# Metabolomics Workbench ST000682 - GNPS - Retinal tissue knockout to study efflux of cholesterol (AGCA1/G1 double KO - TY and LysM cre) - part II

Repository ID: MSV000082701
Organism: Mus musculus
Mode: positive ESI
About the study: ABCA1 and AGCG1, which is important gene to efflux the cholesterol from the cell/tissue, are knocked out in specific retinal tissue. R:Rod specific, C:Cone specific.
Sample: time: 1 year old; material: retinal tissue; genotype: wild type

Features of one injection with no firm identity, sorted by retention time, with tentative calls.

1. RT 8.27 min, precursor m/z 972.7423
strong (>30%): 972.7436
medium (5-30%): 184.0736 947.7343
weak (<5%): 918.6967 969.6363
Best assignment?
Ion C58H103NO8P+, likely [M+H]+ of C58H102NO8P; structure open. Confidence 0.76.
Peaks: 184.0736 C5H15NO4P+ | 918.6967 C54H97NO8P+ loss of C4H6 | 972.7436 C58H103NO8P+ (precursor)

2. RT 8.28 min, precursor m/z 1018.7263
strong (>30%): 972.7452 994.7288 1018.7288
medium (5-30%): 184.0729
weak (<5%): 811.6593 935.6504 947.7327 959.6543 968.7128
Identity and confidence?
Best ion formula, uncertain: C60H102NNaO8P+. Another ion of the same compound would help confirm this. Confidence 0.55.

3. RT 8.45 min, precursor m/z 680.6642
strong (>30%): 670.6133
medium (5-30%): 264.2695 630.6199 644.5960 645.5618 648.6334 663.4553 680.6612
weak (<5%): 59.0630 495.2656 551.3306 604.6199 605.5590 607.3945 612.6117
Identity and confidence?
Reads as inorganic or metal-containing ion. Confidence 0.80.

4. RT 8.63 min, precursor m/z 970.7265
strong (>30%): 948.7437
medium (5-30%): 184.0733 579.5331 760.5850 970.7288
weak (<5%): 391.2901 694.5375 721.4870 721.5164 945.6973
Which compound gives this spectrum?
Best ion formula, uncertain: C58H101NO8P+. Much of the strong signal is not assigned to this ion.

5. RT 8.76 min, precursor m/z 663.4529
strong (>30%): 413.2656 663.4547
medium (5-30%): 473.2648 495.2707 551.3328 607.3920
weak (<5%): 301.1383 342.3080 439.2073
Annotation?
Best ion formula, uncertain: C42H64O4P+. This spectrum alone may not be enough to confirm it.

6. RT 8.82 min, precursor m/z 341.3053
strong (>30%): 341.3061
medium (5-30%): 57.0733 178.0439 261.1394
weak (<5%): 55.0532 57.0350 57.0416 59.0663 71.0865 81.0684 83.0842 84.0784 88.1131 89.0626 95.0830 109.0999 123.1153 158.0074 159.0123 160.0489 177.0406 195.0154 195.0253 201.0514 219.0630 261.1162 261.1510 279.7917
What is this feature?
The ion is C21H41O3+.

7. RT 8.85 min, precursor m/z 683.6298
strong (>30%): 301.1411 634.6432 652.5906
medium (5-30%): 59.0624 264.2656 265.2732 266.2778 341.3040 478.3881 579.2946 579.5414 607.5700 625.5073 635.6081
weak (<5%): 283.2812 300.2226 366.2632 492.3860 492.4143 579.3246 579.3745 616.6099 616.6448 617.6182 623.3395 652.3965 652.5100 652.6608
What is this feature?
Best ion formula, uncertain: C41H83N2O5+. Another ion of the same compound would help confirm this.

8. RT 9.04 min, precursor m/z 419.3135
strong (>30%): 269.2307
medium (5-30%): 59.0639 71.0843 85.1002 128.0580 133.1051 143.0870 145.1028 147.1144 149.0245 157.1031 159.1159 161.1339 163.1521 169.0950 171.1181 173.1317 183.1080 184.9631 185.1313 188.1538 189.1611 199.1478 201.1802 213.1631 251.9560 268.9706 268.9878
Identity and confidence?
By mass alone: 171.1181 C13H15+, 161.1339 C12H17+, 143.0870 C11H11+, 85.1002 C6H13+. Formula: undetermined. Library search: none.

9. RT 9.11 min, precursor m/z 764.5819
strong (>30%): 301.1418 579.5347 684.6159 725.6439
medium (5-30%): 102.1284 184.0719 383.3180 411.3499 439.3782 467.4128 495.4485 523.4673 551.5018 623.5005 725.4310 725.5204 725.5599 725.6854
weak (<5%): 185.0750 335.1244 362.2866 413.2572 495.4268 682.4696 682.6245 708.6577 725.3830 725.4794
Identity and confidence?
Precursor loses HPO3 to 684.6159. By mass alone: 102.1284 C6H16N+. Formula: undetermined. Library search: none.

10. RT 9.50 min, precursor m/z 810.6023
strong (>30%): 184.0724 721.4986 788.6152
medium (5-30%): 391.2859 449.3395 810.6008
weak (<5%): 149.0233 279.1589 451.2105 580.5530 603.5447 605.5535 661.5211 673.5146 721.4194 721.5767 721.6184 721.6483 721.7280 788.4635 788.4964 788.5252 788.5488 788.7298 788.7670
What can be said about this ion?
Best ion formula, uncertain: C46H85NO8P+.

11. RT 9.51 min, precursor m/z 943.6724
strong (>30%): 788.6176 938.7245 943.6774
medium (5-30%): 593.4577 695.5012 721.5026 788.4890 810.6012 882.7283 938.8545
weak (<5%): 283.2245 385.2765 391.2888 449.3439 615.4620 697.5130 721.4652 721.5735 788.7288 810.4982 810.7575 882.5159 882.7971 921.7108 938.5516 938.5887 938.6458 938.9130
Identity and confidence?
Best ion formula, uncertain: C61H92NaO6+. Another ion of the same compound would help confirm this.

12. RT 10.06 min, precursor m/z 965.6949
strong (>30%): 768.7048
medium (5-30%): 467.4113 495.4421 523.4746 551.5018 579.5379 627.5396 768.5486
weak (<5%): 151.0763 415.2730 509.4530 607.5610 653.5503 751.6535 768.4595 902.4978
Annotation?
Best ion formula, uncertain: C61H98KO6+.
Peaks: 467.4113 C29H55O4+ | 495.4421 C31H59O4+ | 551.5018 C35H67O4+ | 579.5379 C37H71O4+ | 627.5396 C41H71O4+

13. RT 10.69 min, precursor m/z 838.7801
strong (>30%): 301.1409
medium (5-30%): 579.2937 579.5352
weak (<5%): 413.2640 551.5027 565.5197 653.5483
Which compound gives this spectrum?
The ion is C52H104NO6+.

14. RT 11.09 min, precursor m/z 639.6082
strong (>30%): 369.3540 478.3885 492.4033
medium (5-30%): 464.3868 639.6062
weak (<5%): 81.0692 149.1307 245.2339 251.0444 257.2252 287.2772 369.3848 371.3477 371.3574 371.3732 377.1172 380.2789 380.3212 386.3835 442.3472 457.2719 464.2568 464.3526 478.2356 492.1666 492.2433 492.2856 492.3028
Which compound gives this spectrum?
Best ion formula, uncertain: C44H79O2+. Much of the strong signal is not assigned to this ion.

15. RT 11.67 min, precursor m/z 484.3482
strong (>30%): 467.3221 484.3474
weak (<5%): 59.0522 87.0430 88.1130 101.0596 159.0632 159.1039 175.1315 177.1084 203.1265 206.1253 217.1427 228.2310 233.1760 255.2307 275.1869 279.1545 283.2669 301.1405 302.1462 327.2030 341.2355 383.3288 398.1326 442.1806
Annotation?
Precursor loses NH3 to 467.3221. Formula: undetermined. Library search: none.

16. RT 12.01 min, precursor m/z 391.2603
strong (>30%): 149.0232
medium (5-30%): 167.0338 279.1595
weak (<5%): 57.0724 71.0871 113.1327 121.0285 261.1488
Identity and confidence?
Ranked ion formulas (unconfirmed): C22H35N2O4+ 0.27. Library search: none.

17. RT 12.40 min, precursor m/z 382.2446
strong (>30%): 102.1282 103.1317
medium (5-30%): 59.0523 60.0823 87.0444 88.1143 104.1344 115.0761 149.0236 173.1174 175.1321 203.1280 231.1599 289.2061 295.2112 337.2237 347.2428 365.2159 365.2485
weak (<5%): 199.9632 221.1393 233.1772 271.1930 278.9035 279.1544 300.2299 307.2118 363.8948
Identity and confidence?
By mass alone: 102.1282 C6H16N+, 87.0444 C4H7O2+. Formula: undetermined. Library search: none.
